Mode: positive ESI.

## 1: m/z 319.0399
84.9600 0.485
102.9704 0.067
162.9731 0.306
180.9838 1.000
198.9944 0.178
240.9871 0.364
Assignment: Likely inorganic or metal-containing ion. tR 4.4 min.

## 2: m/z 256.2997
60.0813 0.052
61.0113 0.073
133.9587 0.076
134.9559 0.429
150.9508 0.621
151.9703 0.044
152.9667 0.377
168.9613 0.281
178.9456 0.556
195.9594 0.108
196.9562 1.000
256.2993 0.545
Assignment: Best ion formula, uncertain: C17H38N+. Some main peaks are unassigned, so the spectrum may be mixed. tR 4.3 min.

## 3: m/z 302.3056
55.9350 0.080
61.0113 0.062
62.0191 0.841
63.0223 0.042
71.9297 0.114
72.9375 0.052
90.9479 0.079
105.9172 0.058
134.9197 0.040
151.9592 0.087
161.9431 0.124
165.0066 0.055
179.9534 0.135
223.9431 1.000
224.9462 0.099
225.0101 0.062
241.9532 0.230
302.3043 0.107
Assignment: Ion formula C18H40NO2+; adduct and structure open. Some main peaks are unassigned, so the spectrum may be mixed. tR 4.0 min.

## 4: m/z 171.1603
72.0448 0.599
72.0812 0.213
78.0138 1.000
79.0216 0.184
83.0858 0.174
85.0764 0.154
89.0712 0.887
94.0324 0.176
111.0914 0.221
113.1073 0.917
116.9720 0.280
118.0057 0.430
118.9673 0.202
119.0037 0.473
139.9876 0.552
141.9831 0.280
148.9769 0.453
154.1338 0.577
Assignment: Ion C8H19N4+, likely [M+H]+ of C8H18N4; structure open. Some main peaks are unassigned, so the spectrum may be mixed. tR 5.3 min.

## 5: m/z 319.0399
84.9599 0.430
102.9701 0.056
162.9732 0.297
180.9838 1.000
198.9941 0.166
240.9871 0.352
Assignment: Likely inorganic or metal-containing ion. tR 4.5 min.

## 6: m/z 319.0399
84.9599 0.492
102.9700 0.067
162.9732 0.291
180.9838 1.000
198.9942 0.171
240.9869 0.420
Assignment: Likely inorganic or metal-containing ion. tR 4.3 min.

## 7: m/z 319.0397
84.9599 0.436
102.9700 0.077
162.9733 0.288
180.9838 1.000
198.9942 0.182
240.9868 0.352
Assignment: Likely inorganic or metal-containing ion. tR 4.3 min.

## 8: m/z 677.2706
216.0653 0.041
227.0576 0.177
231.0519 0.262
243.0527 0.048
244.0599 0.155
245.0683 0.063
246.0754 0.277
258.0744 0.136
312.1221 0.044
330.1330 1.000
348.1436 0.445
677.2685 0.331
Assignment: Ranked ion formulas (unconfirmed): C34H42N2NaO11+ (score 0.15, explains 88%). tR 3.3 min.

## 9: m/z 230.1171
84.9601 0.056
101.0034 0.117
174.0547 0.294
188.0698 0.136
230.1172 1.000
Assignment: Reads as calcium adduct ion (CaC8H20N3O2+). tR 3.0 min.

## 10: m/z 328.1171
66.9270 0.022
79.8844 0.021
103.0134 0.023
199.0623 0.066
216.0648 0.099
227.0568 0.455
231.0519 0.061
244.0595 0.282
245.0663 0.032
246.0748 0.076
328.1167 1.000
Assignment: Best ion formula, uncertain: C18H18NO5+. tR 3.0 min.
Peak assignments: m/z 216.0648 C12H10NO3+ | m/z 244.0595 C13H10NO4+ loss of C5H8O | m/z 246.0748 C13H12NO4+ loss of C5H6O | m/z 328.1167 C18H18NO5+ (precursor)

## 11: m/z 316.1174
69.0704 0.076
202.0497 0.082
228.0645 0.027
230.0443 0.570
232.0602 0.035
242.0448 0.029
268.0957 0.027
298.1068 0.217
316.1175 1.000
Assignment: Ranked ion formulas (unconfirmed): C17H18NO5+ (score 0.89, explains 92%). If right, neutral C17H17NO5, [M+H]+. Assuming C17H18NO5+: fragments: 298.1068 C17H16NO4+, 268.0957 C16H14NO3+, 242.0448 C13H8NO4+, 232.0602 C12H10NO4+, 230.0443 C12H8NO4+, 228.0645 C13H10NO3+, 202.0497 C11H8NO3+, 69.0704 C5H9+. Mass differences fit H2O to 298.1068. tR 3.0 min.

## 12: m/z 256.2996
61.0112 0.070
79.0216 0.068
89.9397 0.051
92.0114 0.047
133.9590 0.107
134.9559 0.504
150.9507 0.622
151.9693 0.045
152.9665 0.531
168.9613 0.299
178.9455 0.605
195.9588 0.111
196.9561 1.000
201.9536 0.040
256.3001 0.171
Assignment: Best ion formula, uncertain: C17H38N+. Some main peaks are unassigned, so the spectrum may be mixed. tR 4.5 min.

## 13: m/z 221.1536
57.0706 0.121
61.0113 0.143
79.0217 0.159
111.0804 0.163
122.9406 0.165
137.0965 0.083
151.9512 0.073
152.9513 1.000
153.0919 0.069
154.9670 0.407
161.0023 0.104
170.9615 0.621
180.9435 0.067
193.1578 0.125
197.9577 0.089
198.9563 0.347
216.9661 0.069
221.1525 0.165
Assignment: Best ion formula, uncertain: C14H21O2+. The call may need more than this one scan. Some main peaks are unassigned, so the spectrum may be mixed. tR 5.1 min.

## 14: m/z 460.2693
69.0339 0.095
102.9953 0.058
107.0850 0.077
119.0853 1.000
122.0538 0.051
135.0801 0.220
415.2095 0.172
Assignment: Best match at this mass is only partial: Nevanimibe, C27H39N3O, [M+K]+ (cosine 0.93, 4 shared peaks). Mass differences fit C2H7N to 415.2095. tR 3.9 min.

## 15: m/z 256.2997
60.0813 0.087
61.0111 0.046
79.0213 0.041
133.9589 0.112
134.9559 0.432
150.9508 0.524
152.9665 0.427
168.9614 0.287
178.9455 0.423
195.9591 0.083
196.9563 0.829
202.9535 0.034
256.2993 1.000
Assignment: Best ion formula, uncertain: C17H38N+. Some main peaks are unassigned, so the spectrum may be mixed. tR 4.2 min.

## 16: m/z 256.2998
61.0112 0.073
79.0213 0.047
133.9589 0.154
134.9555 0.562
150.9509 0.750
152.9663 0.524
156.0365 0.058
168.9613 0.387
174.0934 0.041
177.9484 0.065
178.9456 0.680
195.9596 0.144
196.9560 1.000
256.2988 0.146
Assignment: Best ion formula, uncertain: C17H38N+. Some main peaks are unassigned, so the spectrum may be mixed. tR 4.4 min.

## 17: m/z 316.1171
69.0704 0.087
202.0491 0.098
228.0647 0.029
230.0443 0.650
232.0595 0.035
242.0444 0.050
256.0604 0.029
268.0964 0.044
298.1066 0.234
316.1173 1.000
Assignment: Ranked ion formulas (unconfirmed): C17H18NO5+ (score 0.79, explains 85%); C15H19NNaO5+ (score 0.15, explains 91%). If right, neutral C17H17NO5, [M+H]+. Assuming C17H18NO5+: peaks explained: 298.1066 C17H16NO4+, 268.0964 C16H14NO3+, 256.0604 C14H10NO4+, 242.0444 C13H8NO4+, 232.0595 C12H10NO4+, 230.0443 C12H8NO4+, 228.0647 C13H10NO3+, 202.0491 C11H8NO3+, 69.0704 C5H9+. Mass differences fit H2O to 298.1066. tR 3.0 min.

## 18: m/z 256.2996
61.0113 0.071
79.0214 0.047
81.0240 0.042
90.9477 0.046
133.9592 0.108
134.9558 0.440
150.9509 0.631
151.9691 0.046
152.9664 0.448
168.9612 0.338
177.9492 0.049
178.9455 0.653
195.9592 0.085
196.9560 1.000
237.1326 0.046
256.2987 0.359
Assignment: Best ion formula, uncertain: C17H38N+. Some main peaks are unassigned, so the spectrum may be mixed. tR 4.3 min.

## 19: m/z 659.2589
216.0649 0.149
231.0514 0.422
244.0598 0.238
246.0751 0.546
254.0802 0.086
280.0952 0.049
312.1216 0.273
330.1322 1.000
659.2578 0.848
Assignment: Ion C36H39N2O10+, likely [2M+H]+ of C18H19NO5; structure open. Another ion of the same compound would help confirm this. tR 3.0 min.
Peak assignments: m/z 216.0649 C12H10NO3+ | m/z 231.0514 C9H11O7+ | m/z 244.0598 C13H10NO4+ | m/z 246.0751 C13H12NO4+ | m/z 254.0802 C15H12NO3+ | m/z 280.0952 C17H14NO3+ | m/z 312.1216 C18H18NO4+ | m/z 330.1322 C18H20NO5+ | m/z 659.2578 C36H39N2O10+ (precursor)

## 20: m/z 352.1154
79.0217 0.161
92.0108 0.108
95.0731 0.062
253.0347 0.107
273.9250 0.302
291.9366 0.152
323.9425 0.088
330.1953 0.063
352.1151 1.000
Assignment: Ion formula C18H19NNaO5+; adduct and structure open. Another ion of the same compound would help confirm this. tR 3.3 min.

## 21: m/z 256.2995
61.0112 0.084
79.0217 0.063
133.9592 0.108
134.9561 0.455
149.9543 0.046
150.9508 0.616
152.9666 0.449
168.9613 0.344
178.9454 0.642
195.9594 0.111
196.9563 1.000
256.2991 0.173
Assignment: Best ion formula, uncertain: C17H38N+. Some main peaks are unassigned, so the spectrum may be mixed. tR 4.4 min.

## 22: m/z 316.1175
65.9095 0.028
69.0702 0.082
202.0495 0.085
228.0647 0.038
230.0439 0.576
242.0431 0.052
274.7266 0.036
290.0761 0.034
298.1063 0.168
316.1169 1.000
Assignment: Ranked ion formulas (unconfirmed): C17H18NO5+ (score 0.82, explains 80%); C10H23NO8P+ (score 0.10, explains 80%). If right, neutral C17H17NO5, [M+H]+. Assuming C17H18NO5+: fragments: 298.1063 C17H16NO4+, 242.0431 C13H8NO4+, 230.0439 C12H8NO4+, 228.0647 C13H10NO3+, 202.0495 C11H8NO3+, 69.0702 C5H9+. Mass differences fit H2O to 298.1063. tR 3.1 min.

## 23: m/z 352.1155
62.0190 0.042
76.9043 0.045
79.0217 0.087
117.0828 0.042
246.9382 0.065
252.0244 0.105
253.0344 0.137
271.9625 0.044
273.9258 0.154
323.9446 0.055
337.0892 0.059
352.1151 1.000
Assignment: Ion formula C18H19NNaO5+; adduct and structure open. Another ion of the same compound would help confirm this. tR 3.2 min.

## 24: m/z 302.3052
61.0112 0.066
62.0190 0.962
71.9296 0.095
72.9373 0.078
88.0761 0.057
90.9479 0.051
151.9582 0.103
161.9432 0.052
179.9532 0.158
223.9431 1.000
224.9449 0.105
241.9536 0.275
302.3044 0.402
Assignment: Ion formula C18H40NO2+; adduct and structure open. Some main peaks are unassigned, so the spectrum may be mixed. tR 3.9 min.

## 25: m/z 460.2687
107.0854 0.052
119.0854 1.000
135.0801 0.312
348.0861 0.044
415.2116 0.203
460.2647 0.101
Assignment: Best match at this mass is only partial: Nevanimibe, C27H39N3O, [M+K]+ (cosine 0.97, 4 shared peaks). Ranked ion formulas (unconfirmed): C26H38NO6+ (score 0.22, explains 91%). Mass differences fit C2H7N to 415.2116. tR 3.8 min.

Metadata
MS platform: LTQ Orbitrap
Preparation in this study: Pure compounds analysed on an LTQ Orbitrap in positive ionisation mode.
Method: LTQ Orbitrap, positive mode
Material: pure plant-derived natural compound
Run type: standard
Project: MSMS-Chooser-[PF021361-STds]
